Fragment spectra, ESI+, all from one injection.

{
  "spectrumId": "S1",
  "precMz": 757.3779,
  "peak_list": [[344.180,999,"C15H26N3O6+"],[227.102,513],[267.133,465],[199.107,255,"C9H15N2O3+"],[345.184,172],[229.117,108,"C10H17N2O4+"],[414.201,90,"C22H28N3O5+"],[247.128,80,"C10H19N2O5+"],[268.136,70],[326.167,63],[228.104,56],[229.153,39],[245.121,39],[230.117,35],[386.206,26],[244.128,25],[346.185,23],[200.111,23],[383.227,22],[217.131,21],[491.246,20],[183.111,17],[239.138,17],[511.258,16],[415.209,15],[248.132,15],[327.171,15],[154.088,13]]
}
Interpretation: Ion formula probably C37H53N6O11+. (p = 0.78). Retention time: 408 s.

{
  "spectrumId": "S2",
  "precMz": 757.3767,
  "peak_list": [[344.181,999,"C15H26N3O6+"],[227.102,572],[267.133,494],[199.107,243,"C9H15N2O3+"],[345.184,174],[229.118,132],[414.200,90,"C22H28N3O5+"],[247.128,89,"C10H19N2O5+"],[268.135,64],[326.170,63,"C15H24N3O5+"],[228.104,60],[346.188,29],[229.154,29],[245.114,26],[386.205,25],[415.204,21],[200.108,21],[491.247,21],[244.129,21],[239.138,18],[588.305,16],[217.131,15],[183.114,14],[511.255,14],[230.121,13],[248.137,12],[154.085,12],[211.141,11]]
}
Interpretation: Ion formula probably C37H53N6O11+. (p = 0.78). Retention time: 410 s.

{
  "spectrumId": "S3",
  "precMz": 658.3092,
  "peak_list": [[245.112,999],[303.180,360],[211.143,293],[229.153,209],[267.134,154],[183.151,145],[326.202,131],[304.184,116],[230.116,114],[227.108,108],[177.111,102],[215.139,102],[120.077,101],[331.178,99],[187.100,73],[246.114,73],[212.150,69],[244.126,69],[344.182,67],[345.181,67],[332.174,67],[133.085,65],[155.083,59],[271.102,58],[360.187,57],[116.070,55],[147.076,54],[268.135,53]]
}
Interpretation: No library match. No confident formula. Fragments with one fitting formula: 147.076 C5H11N2O3+, 116.070 C5H10NO2+. Retention time: 414 s.

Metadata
Organism or sample type: Staphylococcus aureus
Instrument: maXis
This injection: setting: anaerobic culture; strain: JE2; material: culture supernatant XAD16 extract; method: C18 reversed phase, ESI positive, maXis Q-TOF; treatment: monoculture; medium: BHI liquid medium
Project: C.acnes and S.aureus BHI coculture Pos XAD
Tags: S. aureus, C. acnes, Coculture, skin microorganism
